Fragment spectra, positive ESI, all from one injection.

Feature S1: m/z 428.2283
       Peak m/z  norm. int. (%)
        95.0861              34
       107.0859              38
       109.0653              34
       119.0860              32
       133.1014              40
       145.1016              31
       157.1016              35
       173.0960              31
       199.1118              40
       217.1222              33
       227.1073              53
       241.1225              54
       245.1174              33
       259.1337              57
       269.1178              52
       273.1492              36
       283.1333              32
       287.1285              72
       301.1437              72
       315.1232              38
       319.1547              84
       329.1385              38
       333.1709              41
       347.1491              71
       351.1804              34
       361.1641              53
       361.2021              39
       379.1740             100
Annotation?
C21H34NO8+; most likely C21H30O8 as [M+NH4]+. No structure assigned. Estimated probability 0.96. Observed at 9.6 min.
Peak assignments: 351.1804 C19H27O6+ (C2H7NO2 lost); 347.1491 C19H23O6+ (C2H11NO2 lost); 333.1709 C19H25O5+ (C2H9NO3 lost); 329.1385 C19H21O5+ (C2H13NO3 lost); 319.1547 C18H23O5+; 315.1232 C18H19O5+; 301.1437 C18H21O4+; 283.1333 C18H19O3+; 227.1073 C15H15O2+; 217.1222 C14H17O2+; 199.1118 C14H15O+; 173.0960 C12H13O+; 157.1016 C12H13+; 145.1016 C11H13+; 133.1014 C10H13+; 119.0860 C9H11+; 109.0653 C7H9O+; 107.0859 C8H11+; 95.0861 C7H11+

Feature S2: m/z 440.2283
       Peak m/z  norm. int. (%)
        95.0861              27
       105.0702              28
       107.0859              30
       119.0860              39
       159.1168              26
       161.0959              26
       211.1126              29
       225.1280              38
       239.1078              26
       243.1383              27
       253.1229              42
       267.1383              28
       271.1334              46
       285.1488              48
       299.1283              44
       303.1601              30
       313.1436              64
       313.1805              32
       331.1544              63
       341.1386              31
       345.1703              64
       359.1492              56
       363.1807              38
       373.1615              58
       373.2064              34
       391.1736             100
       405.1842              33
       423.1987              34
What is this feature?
C22H34NO8+; most likely C22H30O8 as [M+NH4]+. No structure assigned. Estimated probability 0.96. Observed at 9.4 min.
Peak assignments: 363.1807 C20H27O6+ (C2H7NO2 lost); 359.1492 C20H23O6+ (C2H11NO2 lost); 345.1703 C20H25O5+ (C2H9NO3 lost); 341.1386 C20H21O5+ (C2H13NO3 lost); 331.1544 C19H23O5+; 313.1805 C20H25O3+; 313.1436 C19H21O4+; 303.1601 C18H23O4+; 243.1383 C16H19O2+; 239.1078 C16H15O2+; 225.1280 C16H17O+; 211.1126 C15H15O+; 161.0959 C11H13O+; 159.1168 C12H15+; 119.0860 C9H11+; 107.0859 C8H11+; 105.0702 C8H9+; 95.0861 C7H11+

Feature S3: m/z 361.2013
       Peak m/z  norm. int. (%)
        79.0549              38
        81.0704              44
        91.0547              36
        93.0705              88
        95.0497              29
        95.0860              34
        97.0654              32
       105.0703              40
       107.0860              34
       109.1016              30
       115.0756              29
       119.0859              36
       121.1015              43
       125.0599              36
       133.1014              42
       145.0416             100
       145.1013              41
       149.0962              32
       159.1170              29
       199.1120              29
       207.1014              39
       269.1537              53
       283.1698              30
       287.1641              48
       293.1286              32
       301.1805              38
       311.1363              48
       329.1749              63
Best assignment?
Neutral losses: CH4O to 329.1749, C2H4O2 to 301.1805. Low-mass fragments fit 159.1170 C12H15+, 149.0962 C10H13O+, 145.1013 C11H13+, 133.1014 C10H13+, 125.0599 C7H9O2+, 121.1015 C9H13+, 119.0859 C9H11+, 115.0756 C6H11O2+, 109.1016 C8H13+, 107.0860 C8H11+, 105.0703 C8H9+, 97.0654 C6H9O+, 95.0860 C7H11+, 95.0497 C6H7O+, 93.0705 C7H9+, 91.0547 C7H7+, 81.0704 C6H9+, 79.0549 C6H7+. Possible markers: 91.0547 (benzyl or tropylium). No confident formula. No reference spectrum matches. Observed at 9.9 min.

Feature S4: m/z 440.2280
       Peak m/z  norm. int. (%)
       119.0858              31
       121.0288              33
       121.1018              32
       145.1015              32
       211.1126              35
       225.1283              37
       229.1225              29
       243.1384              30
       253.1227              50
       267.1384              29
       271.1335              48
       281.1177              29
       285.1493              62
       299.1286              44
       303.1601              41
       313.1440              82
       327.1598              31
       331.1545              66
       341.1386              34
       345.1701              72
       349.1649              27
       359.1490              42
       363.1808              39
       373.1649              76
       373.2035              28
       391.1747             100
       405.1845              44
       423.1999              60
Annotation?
C22H34NO8+; most likely C22H30O8 as [M+NH4]+. No structure assigned. Estimated probability 0.96. Observed at 9.2 min.
Peak assignments: 373.1649 C21H25O6+ (CH9NO2 lost); 363.1808 C20H27O6+ (C2H7NO2 lost); 359.1490 C20H23O6+ (C2H11NO2 lost); 349.1649 C19H25O6+ (C3H9NO2 lost); 345.1701 C20H25O5+ (C2H9NO3 lost); 341.1386 C20H21O5+ (C2H13NO3 lost); 331.1545 C19H23O5+; 327.1598 C20H23O4+; 313.1440 C19H21O4+; 303.1601 C18H23O4+; 243.1384 C16H19O2+; 229.1225 C15H17O2+; 225.1283 C16H17O+; 211.1126 C15H15O+; 145.1015 C11H13+; 121.1018 C9H13+; 121.0288 C7H5O2+; 119.0858 C9H11+

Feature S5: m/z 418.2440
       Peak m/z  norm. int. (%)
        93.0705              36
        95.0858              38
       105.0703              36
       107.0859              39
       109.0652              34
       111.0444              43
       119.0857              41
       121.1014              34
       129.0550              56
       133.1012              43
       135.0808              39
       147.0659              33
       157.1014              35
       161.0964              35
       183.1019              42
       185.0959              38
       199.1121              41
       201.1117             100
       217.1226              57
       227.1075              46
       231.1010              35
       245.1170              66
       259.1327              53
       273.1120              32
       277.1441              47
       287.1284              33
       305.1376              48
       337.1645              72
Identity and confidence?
Ion formula C20H36NO8+; adduct and structure open. A better scan would help confirm this. Estimated probability 0.94. Observed at 9.5 min.
Peak assignments: 287.1284 C17H19O4+; 227.1075 C15H15O2+; 217.1226 C14H17O2+; 199.1121 C14H15O+; 185.0959 C13H13O+; 183.1019 C10H15O3+; 161.0964 C11H13O+; 157.1014 C12H13+; 147.0659 C6H11O4+; 135.0808 C9H11O+; 133.1012 C10H13+; 129.0550 C6H9O3+; 121.1014 C9H13+; 119.0857 C9H11+; 111.0444 C6H7O2+; 109.0652 C7H9O+; 107.0859 C8H11+; 105.0703 C8H9+; 95.0858 C7H11+; 93.0705 C7H9+

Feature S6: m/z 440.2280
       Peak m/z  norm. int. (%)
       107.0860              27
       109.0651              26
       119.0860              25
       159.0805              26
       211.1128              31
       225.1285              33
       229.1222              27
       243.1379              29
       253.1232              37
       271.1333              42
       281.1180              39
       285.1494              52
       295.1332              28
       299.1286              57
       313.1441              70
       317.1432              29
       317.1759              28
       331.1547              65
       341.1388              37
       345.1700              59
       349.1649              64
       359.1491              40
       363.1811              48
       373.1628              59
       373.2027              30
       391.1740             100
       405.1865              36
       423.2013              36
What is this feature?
C22H34NO8+; most likely C22H30O8 as [M+NH4]+. No structure assigned. Estimated probability 0.98. Observed at 9.3 min.
Peak assignments: 363.1811 C20H27O6+ (C2H7NO2 lost); 359.1491 C20H23O6+ (C2H11NO2 lost); 349.1649 C19H25O6+ (C3H9NO2 lost); 345.1700 C20H25O5+ (C2H9NO3 lost); 341.1388 C20H21O5+ (C2H13NO3 lost); 331.1547 C19H23O5+; 317.1759 C19H25O4+; 313.1441 C19H21O4+; 295.1332 C19H19O3+; 243.1379 C16H19O2+; 229.1222 C15H17O2+; 225.1285 C16H17O+; 211.1128 C15H15O+; 159.0805 C11H11O+; 119.0860 C9H11+; 109.0651 C7H9O+; 107.0860 C8H11+

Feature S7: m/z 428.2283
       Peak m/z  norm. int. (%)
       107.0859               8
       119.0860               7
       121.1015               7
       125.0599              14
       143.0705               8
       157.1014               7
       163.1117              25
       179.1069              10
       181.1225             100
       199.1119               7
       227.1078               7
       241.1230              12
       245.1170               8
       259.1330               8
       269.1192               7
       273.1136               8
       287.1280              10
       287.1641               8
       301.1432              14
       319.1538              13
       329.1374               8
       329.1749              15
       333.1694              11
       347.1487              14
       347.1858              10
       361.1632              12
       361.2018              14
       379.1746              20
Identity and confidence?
Ion formula probably C21H34NO8+. Estimated probability 0.76. Observed at 9.2 min.
Peak assignments: 347.1858 C20H27O5+ (CH7NO3 lost); 329.1749 C20H25O4+ (CH9NO4 lost); 287.1641 C18H23O3+; 227.1078 C15H15O2+; 199.1119 C14H15O+; 181.1225 C11H17O2+; 179.1069 C11H15O2+; 163.1117 C11H15O+; 157.1014 C12H13+; 143.0705 C7H11O3+; 125.0599 C7H9O2+; 121.1015 C9H13+; 119.0860 C9H11+; 107.0859 C8H11+

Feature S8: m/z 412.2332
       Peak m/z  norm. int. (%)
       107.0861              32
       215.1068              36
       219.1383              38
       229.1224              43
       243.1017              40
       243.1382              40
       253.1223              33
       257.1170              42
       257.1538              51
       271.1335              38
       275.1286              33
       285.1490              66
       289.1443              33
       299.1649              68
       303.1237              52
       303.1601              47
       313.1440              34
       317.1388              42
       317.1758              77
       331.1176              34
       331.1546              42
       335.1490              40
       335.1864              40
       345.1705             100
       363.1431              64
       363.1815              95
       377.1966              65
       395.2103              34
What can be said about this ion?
Ion formula probably C21H34NO7+. Estimated probability 0.88. Observed at 9.2 min.
Peak assignments: 377.1966 C21H29O6+ (H2O + NH3 lost); 363.1815 C20H27O6+ (CH7NO lost); 345.1705 C20H25O5+ (CH9NO2 lost); 335.1864 C19H27O5+ (C2H7NO2 lost); 335.1490 C18H23O6+ (C3H11NO lost); 331.1546 C19H23O5+ (C2H11NO2 lost); 317.1758 C19H25O4+ (C2H9NO3 lost); 317.1388 C18H21O5+ (C3H13NO2 lost); 313.1440 C19H21O4+ (C2H13NO3 lost); 303.1601 C18H23O4+; 299.1649 C19H23O3+; 285.1490 C18H21O3+; 219.1383 C14H19O2+; 215.1068 C14H15O2+; 107.0861 C8H11+

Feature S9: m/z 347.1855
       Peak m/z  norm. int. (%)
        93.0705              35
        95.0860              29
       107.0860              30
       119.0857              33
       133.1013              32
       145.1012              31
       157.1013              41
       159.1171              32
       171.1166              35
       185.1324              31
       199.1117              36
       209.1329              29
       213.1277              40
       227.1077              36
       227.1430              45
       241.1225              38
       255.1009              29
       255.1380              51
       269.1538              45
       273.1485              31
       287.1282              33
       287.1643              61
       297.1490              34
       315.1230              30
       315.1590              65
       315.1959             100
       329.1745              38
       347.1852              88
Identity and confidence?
Ion formula C20H27O5+; adduct and structure open. Estimated probability 1.00. Observed at 9.6 min.
Peak assignments: 347.1852 C20H27O5+ (precursor); 297.1490 C19H21O3+ (CH6O2 lost); 287.1643 C18H23O3+ (C2H4O2 lost); 287.1282 C17H19O4+ (C3H8O lost); 273.1485 C17H21O3+ (C3H6O2 lost); 269.1538 C18H21O2+ (C2H6O3 lost); 255.1380 C17H19O2+ (C3H8O3 lost); 241.1225 C16H17O2+; 227.1430 C16H19O+; 227.1077 C15H15O2+; 213.1277 C15H17O+; 209.1329 C16H17+; 199.1117 C14H15O+; 185.1324 C14H17+; 171.1166 C13H15+; 159.1171 C12H15+; 157.1013 C12H13+; 145.1012 C11H13+; 133.1013 C10H13+; 119.0857 C9H11+; 107.0860 C8H11+; 95.0860 C7H11+; 93.0705 C7H9+

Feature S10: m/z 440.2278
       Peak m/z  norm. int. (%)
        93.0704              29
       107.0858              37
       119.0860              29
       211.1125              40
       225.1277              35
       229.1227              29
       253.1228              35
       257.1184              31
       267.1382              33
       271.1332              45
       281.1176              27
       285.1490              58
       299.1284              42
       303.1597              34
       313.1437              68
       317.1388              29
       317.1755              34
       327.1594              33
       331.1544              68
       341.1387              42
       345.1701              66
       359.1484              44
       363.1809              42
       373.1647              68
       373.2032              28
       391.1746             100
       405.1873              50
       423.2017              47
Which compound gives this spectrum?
C22H34NO8+; most likely C22H30O8 as [M+NH4]+. No structure assigned. Estimated probability 0.98. Observed at 9.1 min.
Peak assignments: 423.2017 C22H31O8+ (NH3 lost); 373.1647 C21H25O6+ (CH9NO2 lost); 363.1809 C20H27O6+ (C2H7NO2 lost); 345.1701 C20H25O5+ (C2H9NO3 lost); 341.1387 C20H21O5+ (C2H13NO3 lost); 331.1544 C19H23O5+; 327.1594 C20H23O4+; 317.1755 C19H25O4+; 313.1437 C19H21O4+; 303.1597 C18H23O4+; 229.1227 C15H17O2+; 225.1277 C16H17O+; 211.1125 C15H15O+; 119.0860 C9H11+; 107.0858 C8H11+; 93.0704 C7H9+

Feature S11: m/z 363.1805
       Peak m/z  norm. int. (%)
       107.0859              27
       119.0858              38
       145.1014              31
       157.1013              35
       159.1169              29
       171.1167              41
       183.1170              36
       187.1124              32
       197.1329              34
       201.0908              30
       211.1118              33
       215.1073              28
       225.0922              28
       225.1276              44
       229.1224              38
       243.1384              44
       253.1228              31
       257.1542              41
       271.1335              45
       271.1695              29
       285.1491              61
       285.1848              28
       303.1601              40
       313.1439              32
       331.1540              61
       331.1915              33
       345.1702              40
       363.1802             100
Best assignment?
C20H27O6+; most likely C20H26O6 as [M+H]+. No structure assigned. Estimated probability 0.81. Observed at 9.0 min.
Peak assignments: 363.1802 C20H27O6+ (precursor); 345.1702 C20H25O5+ (H2O lost); 313.1439 C19H21O4+ (CH6O2 lost); 303.1601 C18H23O4+ (C2H4O2 lost); 285.1491 C18H21O3+ (C2H6O3 lost); 271.1695 C18H23O2+ (C2H4O4 lost); 271.1335 C17H19O3+ (C3H8O3 lost); 257.1542 C17H21O2+; 253.1228 C17H17O2+; 243.1384 C16H19O2+; 229.1224 C15H17O2+; 225.1276 C16H17O+; 215.1073 C14H15O2+; 211.1118 C15H15O+; 201.0908 C13H13O2+; 197.1329 C15H17+; 187.1124 C13H15O+; 183.1170 C14H15+; 171.1167 C13H15+; 159.1169 C12H15+; 157.1013 C12H13+; 145.1014 C11H13+; 119.0858 C9H11+; 107.0859 C8H11+

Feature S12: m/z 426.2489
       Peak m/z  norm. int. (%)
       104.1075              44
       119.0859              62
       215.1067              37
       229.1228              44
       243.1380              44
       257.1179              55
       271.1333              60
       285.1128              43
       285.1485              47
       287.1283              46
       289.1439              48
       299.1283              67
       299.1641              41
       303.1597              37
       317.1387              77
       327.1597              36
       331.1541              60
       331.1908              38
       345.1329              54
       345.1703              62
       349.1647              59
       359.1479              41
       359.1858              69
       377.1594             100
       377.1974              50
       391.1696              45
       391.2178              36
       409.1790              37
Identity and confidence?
Ion formula C22H36NO7+; adduct and structure open. Observed at 9.1 min.

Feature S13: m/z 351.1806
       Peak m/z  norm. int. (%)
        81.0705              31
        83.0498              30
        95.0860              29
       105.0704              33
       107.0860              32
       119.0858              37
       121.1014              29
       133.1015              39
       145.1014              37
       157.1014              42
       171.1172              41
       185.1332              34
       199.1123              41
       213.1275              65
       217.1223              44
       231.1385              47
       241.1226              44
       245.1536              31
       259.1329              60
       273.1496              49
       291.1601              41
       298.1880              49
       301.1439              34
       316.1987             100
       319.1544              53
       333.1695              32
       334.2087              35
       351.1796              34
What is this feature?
C19H27O6+; most likely C19H26O6 as [M+H]+. No structure assigned. Estimated probability 0.85. Observed at 9.5 min.
Peak assignments: 351.1796 C19H27O6+ (precursor); 319.1544 C18H23O5+ (CH4O lost); 301.1439 C18H21O4+ (CH6O2 lost); 291.1601 C17H23O4+ (C2H4O2 lost); 273.1496 C17H21O3+ (C2H6O3 lost); 259.1329 C16H19O3+ (C3H8O3 lost); 245.1536 C16H21O2+; 241.1226 C16H17O2+; 231.1385 C15H19O2+; 217.1223 C14H17O2+; 213.1275 C15H17O+; 199.1123 C14H15O+; 185.1332 C14H17+; 171.1172 C13H15+; 157.1014 C12H13+; 145.1014 C11H13+; 133.1015 C10H13+; 121.1014 C9H13+; 119.0858 C9H11+; 107.0860 C8H11+; 105.0704 C8H9+; 95.0860 C7H11+; 83.0498 C5H7O+; 81.0705 C6H9+

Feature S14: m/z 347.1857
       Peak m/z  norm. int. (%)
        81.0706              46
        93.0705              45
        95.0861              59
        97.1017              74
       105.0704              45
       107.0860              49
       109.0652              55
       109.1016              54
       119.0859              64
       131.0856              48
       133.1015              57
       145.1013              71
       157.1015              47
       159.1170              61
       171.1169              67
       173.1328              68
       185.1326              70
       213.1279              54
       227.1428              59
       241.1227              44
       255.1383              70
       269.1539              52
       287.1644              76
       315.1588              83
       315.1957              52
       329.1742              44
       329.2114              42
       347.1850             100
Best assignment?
Ion formula C20H27O5+; adduct and structure open. Estimated probability 0.99. Observed at 9.9 min.
Peak assignments: 347.1850 C20H27O5+ (precursor); 287.1644 C18H23O3+ (C2H4O2 lost); 269.1539 C18H21O2+ (C2H6O3 lost); 255.1383 C17H19O2+ (C3H8O3 lost); 241.1227 C16H17O2+; 227.1428 C16H19O+; 213.1279 C15H17O+; 185.1326 C14H17+; 173.1328 C13H17+; 171.1169 C13H15+; 159.1170 C12H15+; 157.1015 C12H13+; 145.1013 C11H13+; 133.1015 C10H13+; 131.0856 C10H11+; 119.0859 C9H11+; 109.1016 C8H13+; 109.0652 C7H9O+; 107.0860 C8H11+; 105.0704 C8H9+; 97.1017 C7H13+; 95.0861 C7H11+; 93.0705 C7H9+; 81.0706 C6H9+

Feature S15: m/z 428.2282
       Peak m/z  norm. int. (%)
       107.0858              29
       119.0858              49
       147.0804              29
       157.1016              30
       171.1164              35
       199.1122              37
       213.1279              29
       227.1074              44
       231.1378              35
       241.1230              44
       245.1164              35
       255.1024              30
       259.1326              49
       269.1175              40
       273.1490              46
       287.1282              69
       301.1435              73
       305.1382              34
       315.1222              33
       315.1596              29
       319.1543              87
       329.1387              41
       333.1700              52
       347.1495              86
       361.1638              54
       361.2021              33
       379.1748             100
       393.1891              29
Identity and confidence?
C21H34NO8+; most likely C21H30O8 as [M+NH4]+. No structure assigned. Estimated probability 0.97. Observed at 9.5 min.
Peak assignments: 347.1495 C19H23O6+ (C2H11NO2 lost); 333.1700 C19H25O5+ (C2H9NO3 lost); 329.1387 C19H21O5+ (C2H13NO3 lost); 319.1543 C18H23O5+; 315.1596 C19H23O4+; 301.1435 C18H21O4+; 231.1378 C15H19O2+; 227.1074 C15H15O2+; 213.1279 C15H17O+; 199.1122 C14H15O+; 171.1164 C13H15+; 157.1016 C12H13+; 147.0804 C10H11O+; 119.0858 C9H11+; 107.0858 C8H11+

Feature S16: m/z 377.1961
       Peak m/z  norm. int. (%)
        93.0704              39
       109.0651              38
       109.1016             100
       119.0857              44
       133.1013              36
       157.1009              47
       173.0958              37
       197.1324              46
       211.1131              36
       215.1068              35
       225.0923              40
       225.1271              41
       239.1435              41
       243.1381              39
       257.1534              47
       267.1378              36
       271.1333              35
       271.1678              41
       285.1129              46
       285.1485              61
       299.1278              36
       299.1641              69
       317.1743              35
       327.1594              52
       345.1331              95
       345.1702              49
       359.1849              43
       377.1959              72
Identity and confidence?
C21H29O6+; most likely C21H28O6 as [M+H]+. No structure assigned. Estimated probability 0.87. Observed at 9.3 min.
Peak assignments: 377.1959 C21H29O6+ (precursor); 345.1702 C20H25O5+ (CH4O lost); 327.1594 C20H23O4+ (CH6O2 lost); 299.1278 C18H19O4+ (C3H10O2 lost); 285.1485 C18H21O3+ (C3H8O3 lost); 271.1333 C17H19O3+; 267.1378 C18H19O2+; 243.1381 C16H19O2+; 239.1435 C17H19O+; 225.1271 C16H17O+; 215.1068 C14H15O2+; 211.1131 C15H15O+; 197.1324 C15H17+; 173.0958 C12H13O+; 157.1009 C12H13+; 133.1013 C10H13+; 119.0857 C9H11+; 109.1016 C8H13+; 109.0651 C7H9O+; 93.0704 C7H9+

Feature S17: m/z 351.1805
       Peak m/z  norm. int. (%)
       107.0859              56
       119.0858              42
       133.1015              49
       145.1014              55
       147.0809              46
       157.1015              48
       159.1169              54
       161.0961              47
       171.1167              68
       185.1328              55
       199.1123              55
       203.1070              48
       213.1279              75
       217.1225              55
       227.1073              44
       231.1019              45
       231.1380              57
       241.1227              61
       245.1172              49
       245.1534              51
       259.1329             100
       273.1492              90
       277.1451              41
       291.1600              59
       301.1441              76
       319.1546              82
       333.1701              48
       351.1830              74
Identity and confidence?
C19H27O6+; most likely C19H26O6 as [M+H]+. No structure assigned. Estimated probability 0.85. Observed at 9.0 min.
Peak assignments: 351.1830 C19H27O6+ (precursor); 333.1701 C19H25O5+ (H2O lost); 319.1546 C18H23O5+ (CH4O lost); 301.1441 C18H21O4+ (CH6O2 lost); 291.1600 C17H23O4+ (C2H4O2 lost); 277.1451 C16H21O4+ (C3H6O2 lost); 273.1492 C17H21O3+ (C2H6O3 lost); 259.1329 C16H19O3+ (C3H8O3 lost); 245.1534 C16H21O2+; 245.1172 C15H17O3+; 241.1227 C16H17O2+; 231.1380 C15H19O2+; 231.1019 C14H15O3+; 217.1225 C14H17O2+; 213.1279 C15H17O+; 203.1070 C13H15O2+; 199.1123 C14H15O+; 185.1328 C14H17+; 171.1167 C13H15+; 161.0961 C11H13O+; 159.1169 C12H15+; 157.1015 C12H13+; 147.0809 C10H11O+; 145.1014 C11H13+; 133.1015 C10H13+; 119.0858 C9H11+; 107.0859 C8H11+

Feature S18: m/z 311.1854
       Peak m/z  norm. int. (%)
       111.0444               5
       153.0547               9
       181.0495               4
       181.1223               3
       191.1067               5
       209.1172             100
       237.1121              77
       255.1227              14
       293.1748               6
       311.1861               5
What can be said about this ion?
C17H27O5+; most likely C17H26O5 as [M+H]+. No structure assigned. Estimated probability 0.83. Observed at 9.2 min.
Peak assignments: 311.1861 C17H27O5+ (precursor); 293.1748 C17H25O4+ (H2O lost); 255.1227 C13H19O5+ (C4H8 lost); 237.1121 C13H17O4+ (C4H10O lost); 209.1172 C12H17O3+; 191.1067 C12H15O2+; 181.0495 C9H9O4+; 153.0547 C8H9O3+; 111.0444 C6H7O2+

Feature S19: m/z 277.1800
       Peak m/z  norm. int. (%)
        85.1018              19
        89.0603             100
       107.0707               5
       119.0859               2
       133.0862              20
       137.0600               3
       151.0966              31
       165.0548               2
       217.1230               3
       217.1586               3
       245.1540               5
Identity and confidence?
C17H25O3+; most likely C17H24O3 as [M+H]+. No structure assigned. Estimated probability 0.78. Observed at 10.0 min.
Peak assignments: 245.1540 C16H21O2+ (CH4O lost); 107.0707 C4H11O3+; 85.1018 C6H13+

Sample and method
Source given for the study: environmental samples
MS platform: Q Exactive
Preparation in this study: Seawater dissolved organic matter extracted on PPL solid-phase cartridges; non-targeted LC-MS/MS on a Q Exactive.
Extract: PPL solid-phase extraction
Setting: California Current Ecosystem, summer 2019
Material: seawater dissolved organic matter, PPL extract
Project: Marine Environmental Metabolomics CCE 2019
